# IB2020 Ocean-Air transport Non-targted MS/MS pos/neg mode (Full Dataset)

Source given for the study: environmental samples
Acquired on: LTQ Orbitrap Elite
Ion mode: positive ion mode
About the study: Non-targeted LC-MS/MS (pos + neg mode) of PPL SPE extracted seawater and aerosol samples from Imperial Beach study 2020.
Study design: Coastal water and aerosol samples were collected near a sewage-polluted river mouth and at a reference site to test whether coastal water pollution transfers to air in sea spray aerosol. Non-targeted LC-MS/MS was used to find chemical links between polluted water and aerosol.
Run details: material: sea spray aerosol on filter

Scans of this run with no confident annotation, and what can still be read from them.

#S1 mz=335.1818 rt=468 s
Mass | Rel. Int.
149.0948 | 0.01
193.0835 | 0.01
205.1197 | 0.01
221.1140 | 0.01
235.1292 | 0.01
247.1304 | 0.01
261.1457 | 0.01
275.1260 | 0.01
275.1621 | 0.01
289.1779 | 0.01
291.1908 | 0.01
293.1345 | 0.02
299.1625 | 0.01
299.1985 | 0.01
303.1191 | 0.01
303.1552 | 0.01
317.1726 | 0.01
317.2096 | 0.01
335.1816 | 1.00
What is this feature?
Tentative composition C17H28NaO5+. Estimated probability 0.89.
Annotated peaks: 149.0948 C10H13O+; 193.0835 C9H14NaO3+; 205.1197 C11H18NaO2+; 221.1140 C11H18NaO3+; 235.1292 C12H20NaO3+; 247.1304 C13H20NaO3+; 261.1457 C14H22NaO3+; 275.1621 C17H23O3+; 291.1908 C16H28NaO3+; 293.1345 C14H22NaO5+; 303.1552 C16H24NaO4+; 335.1816 C17H28NaO5+ precursor

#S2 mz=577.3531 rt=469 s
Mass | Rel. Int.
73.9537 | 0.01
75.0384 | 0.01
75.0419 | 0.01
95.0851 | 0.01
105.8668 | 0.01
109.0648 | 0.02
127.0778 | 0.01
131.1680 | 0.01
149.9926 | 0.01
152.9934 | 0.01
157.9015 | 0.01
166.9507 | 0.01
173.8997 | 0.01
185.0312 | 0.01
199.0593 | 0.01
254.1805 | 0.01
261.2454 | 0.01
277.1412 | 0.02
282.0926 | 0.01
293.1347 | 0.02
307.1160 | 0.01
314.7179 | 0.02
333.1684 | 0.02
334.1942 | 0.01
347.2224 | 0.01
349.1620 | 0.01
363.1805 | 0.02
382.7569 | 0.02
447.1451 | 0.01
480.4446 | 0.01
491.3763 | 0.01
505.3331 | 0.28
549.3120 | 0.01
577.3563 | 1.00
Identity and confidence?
Likely formula C27H54O11 ([M+Na]+, ion C27H54NaO11+). A better scan would help confirm this. Estimated probability 0.71.
Annotated peaks: 95.0851 C7H11+; 109.0648 C7H9O+; 199.0593 C9H11O5+; 577.3563 C27H54NaO11+ precursor
Chance of each structure for C27H54O11 [M+Na]+: CCCCCCCCOCCOCCOCCOCCOCCOCCOCCOCCOCCC(=O)O 31%; not listed 69%

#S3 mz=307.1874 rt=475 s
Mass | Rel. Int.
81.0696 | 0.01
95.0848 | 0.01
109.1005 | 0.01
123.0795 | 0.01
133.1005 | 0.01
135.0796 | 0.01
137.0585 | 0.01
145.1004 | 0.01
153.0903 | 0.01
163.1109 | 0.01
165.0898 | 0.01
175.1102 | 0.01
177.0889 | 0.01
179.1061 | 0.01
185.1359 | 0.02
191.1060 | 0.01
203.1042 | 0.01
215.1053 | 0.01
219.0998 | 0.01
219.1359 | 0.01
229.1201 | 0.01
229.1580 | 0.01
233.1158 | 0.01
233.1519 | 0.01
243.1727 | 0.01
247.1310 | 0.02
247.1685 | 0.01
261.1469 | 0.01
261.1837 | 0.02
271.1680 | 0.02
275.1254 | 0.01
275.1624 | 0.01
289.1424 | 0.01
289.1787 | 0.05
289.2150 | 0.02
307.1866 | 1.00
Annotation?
Tentative composition C16H28NaO4+. This ion alone may not settle the call.

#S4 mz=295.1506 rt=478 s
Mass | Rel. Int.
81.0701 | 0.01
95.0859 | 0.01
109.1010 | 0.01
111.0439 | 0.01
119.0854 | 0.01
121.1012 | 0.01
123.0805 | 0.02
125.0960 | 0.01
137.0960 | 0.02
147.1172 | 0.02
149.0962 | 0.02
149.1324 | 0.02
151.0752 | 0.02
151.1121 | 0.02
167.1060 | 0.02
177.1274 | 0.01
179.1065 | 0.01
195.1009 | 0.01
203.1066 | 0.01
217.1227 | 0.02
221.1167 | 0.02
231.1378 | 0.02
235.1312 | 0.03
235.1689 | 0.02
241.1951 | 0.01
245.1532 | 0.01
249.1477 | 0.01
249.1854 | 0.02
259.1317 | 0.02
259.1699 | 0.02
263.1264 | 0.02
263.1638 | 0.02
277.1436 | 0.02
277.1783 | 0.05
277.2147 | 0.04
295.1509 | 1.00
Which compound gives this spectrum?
Low-mass fragments fit 149.1324 C11H17+, 137.0960 C9H13O+, 125.0960 C8H13O+, 123.0805 C8H11O+, 121.1012 C9H13+, 119.0854 C9H11+, 111.0439 C6H7O2+, 109.1010 C8H13+, 95.0859 C7H11+, 81.0701 C6H9+. No confident formula. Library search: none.

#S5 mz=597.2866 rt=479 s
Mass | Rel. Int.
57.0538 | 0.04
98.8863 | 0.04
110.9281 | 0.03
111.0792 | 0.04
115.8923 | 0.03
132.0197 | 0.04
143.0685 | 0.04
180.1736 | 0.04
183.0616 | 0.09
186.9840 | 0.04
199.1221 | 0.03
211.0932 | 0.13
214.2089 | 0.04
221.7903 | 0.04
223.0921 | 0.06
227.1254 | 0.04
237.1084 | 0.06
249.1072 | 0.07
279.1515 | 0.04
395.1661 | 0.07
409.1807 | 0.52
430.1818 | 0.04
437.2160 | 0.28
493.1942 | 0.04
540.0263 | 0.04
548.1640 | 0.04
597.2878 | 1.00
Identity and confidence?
Tentative composition C28H46NaO12+. Estimated probability 0.74.
Annotated peaks: 111.0792 C7H11O+; 183.0616 C7H12NaO4+; 186.9840 C4H4NaO7+; 211.0932 C9H16NaO4+; 223.0921 C10H16NaO4+; 227.1254 C10H20NaO4+; 237.1084 C11H18NaO4+; 395.1661 C18H28NaO8+; 409.1807 C19H30NaO8+; 437.2160 C23H33O8+; 597.2878 C28H46NaO12+ precursor

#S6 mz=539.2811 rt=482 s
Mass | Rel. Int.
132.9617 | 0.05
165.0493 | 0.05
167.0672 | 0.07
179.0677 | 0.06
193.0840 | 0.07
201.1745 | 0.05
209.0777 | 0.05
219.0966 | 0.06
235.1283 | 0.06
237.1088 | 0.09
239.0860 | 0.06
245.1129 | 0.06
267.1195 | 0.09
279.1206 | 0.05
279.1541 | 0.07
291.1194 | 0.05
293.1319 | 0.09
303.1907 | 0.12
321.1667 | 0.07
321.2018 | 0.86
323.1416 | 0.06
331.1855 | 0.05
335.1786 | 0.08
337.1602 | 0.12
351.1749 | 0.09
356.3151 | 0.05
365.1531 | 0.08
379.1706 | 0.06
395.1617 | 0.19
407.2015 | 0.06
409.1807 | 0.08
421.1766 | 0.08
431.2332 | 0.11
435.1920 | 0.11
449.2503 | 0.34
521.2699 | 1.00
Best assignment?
Tentative composition C26H44NaO10+. Estimated probability 0.60.
Annotated peaks: 167.0672 C7H12NaO3+; 179.0677 C8H12NaO3+; 209.0777 C9H14NaO4+; 235.1283 C12H20NaO3+; 237.1088 C11H18NaO4+; 245.1129 C13H18NaO3+; 267.1195 C12H20NaO5+; 279.1206 C15H19O5+; 279.1541 C14H24NaO4+; 291.1194 C14H20NaO5+; 293.1319 C23H17+; 303.1907 C17H28NaO3+; 321.2018 C17H30NaO4+; 331.1855 C18H28NaO4+; 337.1602 C16H26NaO6+; 351.1749 C17H28NaO6+; 379.1706 C18H28NaO7+; 407.2015 C20H32NaO7+; 409.1807 C19H30NaO8+; 521.2699 C26H42NaO9+

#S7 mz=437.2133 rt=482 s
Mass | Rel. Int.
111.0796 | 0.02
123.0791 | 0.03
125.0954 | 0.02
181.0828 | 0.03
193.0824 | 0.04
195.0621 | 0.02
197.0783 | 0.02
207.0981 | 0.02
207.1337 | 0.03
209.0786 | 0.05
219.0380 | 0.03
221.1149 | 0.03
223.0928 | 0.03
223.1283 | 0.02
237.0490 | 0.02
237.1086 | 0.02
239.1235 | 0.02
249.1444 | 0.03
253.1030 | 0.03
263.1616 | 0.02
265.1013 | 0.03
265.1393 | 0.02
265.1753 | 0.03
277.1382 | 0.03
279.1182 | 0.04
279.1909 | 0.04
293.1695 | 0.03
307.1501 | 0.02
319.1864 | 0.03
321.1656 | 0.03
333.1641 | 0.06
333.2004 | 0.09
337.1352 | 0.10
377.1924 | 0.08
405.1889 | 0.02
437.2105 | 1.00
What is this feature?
Tentative composition C21H34NaO8+. Estimated probability 0.80.
Annotated peaks: 111.0796 C7H11O+; 123.0791 C8H11O+; 125.0954 C8H13O+; 181.0828 C8H14NaO3+; 193.0824 C9H14NaO3+; 195.0621 C8H12NaO4+; 197.0783 C8H14NaO4+; 207.0981 C10H16NaO3+; 207.1337 C11H20NaO2+; 209.0786 C9H14NaO4+; 221.1149 C11H18NaO3+; 223.0928 C10H16NaO4+; 237.1086 C11H18NaO4+; 239.1235 C11H20NaO4+; 249.1444 C13H22NaO3+; 253.1030 C11H18NaO5+; 263.1616 C14H24NaO3+; 265.1393 C13H22NaO4+; 265.1753 C14H26NaO3+; 279.1182 C13H20NaO5+; 279.1909 C15H28NaO3+; 307.1501 C15H24NaO5+; 319.1864 C17H28NaO4+; 321.1656 C16H26NaO5+; 377.1924 C19H30NaO6+; 437.2105 C21H34NaO8+ precursor

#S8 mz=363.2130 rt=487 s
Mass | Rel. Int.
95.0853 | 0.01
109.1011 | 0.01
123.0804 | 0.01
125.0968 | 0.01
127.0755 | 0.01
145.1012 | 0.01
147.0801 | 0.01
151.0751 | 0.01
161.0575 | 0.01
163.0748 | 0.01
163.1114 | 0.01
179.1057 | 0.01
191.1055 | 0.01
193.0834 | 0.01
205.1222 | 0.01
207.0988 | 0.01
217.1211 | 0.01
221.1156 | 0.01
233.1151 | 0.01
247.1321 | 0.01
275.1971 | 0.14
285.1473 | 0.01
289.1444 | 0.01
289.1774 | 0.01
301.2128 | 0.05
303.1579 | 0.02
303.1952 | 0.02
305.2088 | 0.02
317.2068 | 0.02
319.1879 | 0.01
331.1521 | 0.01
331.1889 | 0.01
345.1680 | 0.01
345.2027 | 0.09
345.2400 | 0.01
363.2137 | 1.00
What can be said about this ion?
Likely formula C19H32O5 ([M+Na]+, ion C19H32NaO5+). Estimated probability 0.75.
Annotated peaks: 95.0853 C7H11+; 109.1011 C8H13+; 123.0804 C8H11O+; 127.0755 C7H11O2+; 145.1012 C11H13+; 147.0801 C10H11O+; 151.0751 C9H11O2+; 161.0575 C8H10NaO2+; 163.0748 C10H11O2+; 163.1114 C11H15O+; 179.1057 C11H15O2+; 191.1055 C12H15O2+; 193.0834 C9H14NaO3+; 205.1222 C13H17O2+; 207.0988 C10H16NaO3+; 221.1156 C13H17O3+; 275.1971 C16H28NaO2+; 301.2128 C18H30NaO2+; 303.1952 C19H27O3+; 317.2068 C18H30NaO3+; 345.2027 C19H30NaO4+; 363.2137 C19H32NaO5+ precursor

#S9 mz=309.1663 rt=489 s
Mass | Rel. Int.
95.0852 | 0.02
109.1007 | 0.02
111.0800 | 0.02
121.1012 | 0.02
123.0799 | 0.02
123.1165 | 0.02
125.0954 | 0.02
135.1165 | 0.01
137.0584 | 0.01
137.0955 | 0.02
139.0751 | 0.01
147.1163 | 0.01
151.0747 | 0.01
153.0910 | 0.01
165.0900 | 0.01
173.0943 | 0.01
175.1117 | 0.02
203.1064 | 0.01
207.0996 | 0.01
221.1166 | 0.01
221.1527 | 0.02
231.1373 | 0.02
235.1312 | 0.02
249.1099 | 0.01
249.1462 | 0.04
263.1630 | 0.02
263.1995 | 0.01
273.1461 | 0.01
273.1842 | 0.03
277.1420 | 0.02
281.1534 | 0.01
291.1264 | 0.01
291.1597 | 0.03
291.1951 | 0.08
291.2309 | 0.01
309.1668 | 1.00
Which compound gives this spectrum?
Likely formula C15H26O5 ([M+Na]+, ion C15H26NaO5+). This ion alone may not settle the call. Estimated probability 0.85.
Annotated peaks: 95.0852 C7H11+; 109.1007 C8H13+; 111.0800 C7H11O+; 121.1012 C9H13+; 123.0799 C8H11O+; 123.1165 C9H15+; 125.0954 C8H13O+; 135.1165 C10H15+; 137.0584 C8H9O2+; 137.0955 C9H13O+; 139.0751 C8H11O2+; 147.1163 C11H15+; 151.0747 C9H11O2+; 153.0910 C9H13O2+; 165.0900 C10H13O2+; 175.1117 C12H15O+; 203.1064 C13H15O2+; 221.1166 C13H17O3+; 221.1527 C14H21O2+; 231.1373 C15H19O2+; 235.1312 C14H19O3+; 249.1099 C12H18NaO4+; 249.1462 C13H22NaO3+; 309.1668 C15H26NaO5+ precursor

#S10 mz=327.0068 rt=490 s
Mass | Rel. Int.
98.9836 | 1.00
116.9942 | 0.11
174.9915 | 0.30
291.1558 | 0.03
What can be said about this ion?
Tentative composition C9H19Cl3O4P+. Likely class: Organic phosphoric acids and derivatives. Estimated probability 0.88.
Chance of each structure for C9H18Cl3O4P [M+H]+: Tris(1-chloro-2-propyl)phosphate, CC(CCl)OP(=O)(OC(C)CCl)OC(C)CCl 30%; Tris(2-chloropropyl) phosphate, CC(Cl)COP(=O)(OCC(C)Cl)OCC(C)Cl 4%; not listed 66%

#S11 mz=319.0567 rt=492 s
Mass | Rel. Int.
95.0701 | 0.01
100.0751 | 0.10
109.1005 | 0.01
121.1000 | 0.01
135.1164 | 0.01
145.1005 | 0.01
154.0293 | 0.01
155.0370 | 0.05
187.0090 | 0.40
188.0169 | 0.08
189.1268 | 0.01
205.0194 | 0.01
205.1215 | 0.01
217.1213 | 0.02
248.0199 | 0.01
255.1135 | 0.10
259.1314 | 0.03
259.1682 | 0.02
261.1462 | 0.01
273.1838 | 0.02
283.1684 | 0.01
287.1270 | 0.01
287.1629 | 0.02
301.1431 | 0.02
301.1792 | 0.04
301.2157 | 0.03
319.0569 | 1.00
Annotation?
Likely formula C10H20N2O2S3 ([M+Na]+, ion C10H20N2NaO2S3+). Estimated probability 0.76.
Annotated peaks: 100.0751 C5H10NO+; 188.0169 C5H11NNaOS2+; 255.1135 C10H20N2NaO2S+; 319.0569 C10H20N2NaO2S3+ precursor
Chance of each structure for C10H20N2O2S3 [M+Na]+: CCN(CC)C(=O)SSSC(=O)N(CC)CC (in silico) 20%; not listed 80%

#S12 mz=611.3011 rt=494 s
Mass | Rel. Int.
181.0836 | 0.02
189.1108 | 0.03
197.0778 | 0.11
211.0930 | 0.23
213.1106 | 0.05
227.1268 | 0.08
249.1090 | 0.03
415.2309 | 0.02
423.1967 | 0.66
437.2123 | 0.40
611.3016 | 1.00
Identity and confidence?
Tentative composition C29H48NaO12+.
Annotated peaks: 189.1108 C9H17O4+; 197.0778 C8H14NaO4+; 211.0930 C9H16NaO4+; 213.1106 C11H17O4+; 227.1268 C12H19O4+; 249.1090 C12H18NaO4+; 423.1967 C20H32NaO8+; 437.2123 C21H34NaO8+; 611.3016 C29H48NaO12+ precursor

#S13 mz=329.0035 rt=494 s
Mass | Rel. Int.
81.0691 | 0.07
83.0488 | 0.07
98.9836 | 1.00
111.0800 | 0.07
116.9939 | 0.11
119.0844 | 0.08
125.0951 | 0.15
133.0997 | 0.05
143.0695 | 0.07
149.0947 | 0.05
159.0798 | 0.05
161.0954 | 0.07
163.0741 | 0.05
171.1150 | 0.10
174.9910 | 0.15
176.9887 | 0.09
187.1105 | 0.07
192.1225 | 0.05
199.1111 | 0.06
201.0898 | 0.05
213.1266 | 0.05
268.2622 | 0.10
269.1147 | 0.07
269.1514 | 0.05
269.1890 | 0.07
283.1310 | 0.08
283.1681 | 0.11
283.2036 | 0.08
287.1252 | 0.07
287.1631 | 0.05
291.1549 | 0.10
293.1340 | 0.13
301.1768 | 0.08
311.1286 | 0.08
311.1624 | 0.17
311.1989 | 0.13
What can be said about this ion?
Likely formula C10H14N2O4S2 ([M+K]+, ion C10H14KN2O4S2+). Likely class: Benzene and substituted derivatives. A better scan would help confirm this. Estimated probability 0.92.
Annotated peaks: 81.0691 C6H9+; 83.0488 C5H7O+; 98.9836 C2H4KO2+; 111.0800 C7H11O+; 116.9939 C2H6KO3+; 119.0844 C9H11+; 125.0951 C8H13O+; 133.0997 C10H13+; 143.0695 C7H11O3+; 149.0947 C10H13O+; 163.0741 C10H11O2+

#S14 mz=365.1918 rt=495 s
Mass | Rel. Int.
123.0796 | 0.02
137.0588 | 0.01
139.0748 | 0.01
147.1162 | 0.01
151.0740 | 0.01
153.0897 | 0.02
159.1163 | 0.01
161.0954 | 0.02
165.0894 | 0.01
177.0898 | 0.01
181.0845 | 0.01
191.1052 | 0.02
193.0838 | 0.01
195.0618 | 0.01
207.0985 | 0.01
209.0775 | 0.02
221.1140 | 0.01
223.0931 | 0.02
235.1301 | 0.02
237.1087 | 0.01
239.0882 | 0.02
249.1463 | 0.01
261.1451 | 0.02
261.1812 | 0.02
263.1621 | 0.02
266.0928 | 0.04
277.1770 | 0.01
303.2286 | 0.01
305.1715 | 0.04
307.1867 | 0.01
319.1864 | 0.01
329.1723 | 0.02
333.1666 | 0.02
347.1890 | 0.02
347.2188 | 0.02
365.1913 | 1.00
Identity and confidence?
Tentative composition C18H30NaO6+. Estimated probability 0.84.
Annotated peaks: 123.0796 C8H11O+; 137.0588 C8H9O2+; 139.0748 C8H11O2+; 147.1162 C11H15+; 151.0740 C9H11O2+; 153.0897 C9H13O2+; 159.1163 C12H15+; 161.0954 C11H13O+; 165.0894 C10H13O2+; 177.0898 C11H13O2+; 181.0845 C10H13O3+; 191.1052 C12H15O2+; 195.0618 C8H12NaO4+; 207.0985 C10H16NaO3+; 209.0775 C9H14NaO4+; 221.1140 C11H18NaO3+; 223.0931 C10H16NaO4+; 235.1301 C12H20NaO3+; 237.1087 C11H18NaO4+; 239.0882 C10H16NaO5+; 249.1463 C15H21O3+; 261.1451 C14H22NaO3+; 261.1812 C15H26NaO2+; 263.1621 C16H23O3+; 277.1770 C15H26NaO3+; 305.1715 C16H26NaO4+; 307.1867 C16H28NaO4+; 319.1864 C17H28NaO4+; 333.1666 C17H26NaO5+; 365.1913 C18H30NaO6+ precursor

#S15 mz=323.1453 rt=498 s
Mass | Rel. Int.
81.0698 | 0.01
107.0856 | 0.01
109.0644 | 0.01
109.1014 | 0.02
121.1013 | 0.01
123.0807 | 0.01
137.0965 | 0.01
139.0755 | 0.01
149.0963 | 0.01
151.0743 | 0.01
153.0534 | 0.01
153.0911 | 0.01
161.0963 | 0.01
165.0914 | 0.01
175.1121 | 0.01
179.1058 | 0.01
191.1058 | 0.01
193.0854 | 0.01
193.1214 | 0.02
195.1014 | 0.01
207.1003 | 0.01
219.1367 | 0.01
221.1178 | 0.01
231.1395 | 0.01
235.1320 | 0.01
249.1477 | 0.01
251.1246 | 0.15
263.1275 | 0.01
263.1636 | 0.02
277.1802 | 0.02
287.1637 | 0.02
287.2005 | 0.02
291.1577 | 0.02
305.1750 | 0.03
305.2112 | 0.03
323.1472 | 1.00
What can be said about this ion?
Low-mass fragments fit 153.0911 C9H13O2+, 139.0755 C8H11O2+, 121.1013 C9H13+, 109.1014 C8H13+, 109.0644 C7H9O+, 107.0856 C8H11+, 81.0698 C6H9+. No confident formula. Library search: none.
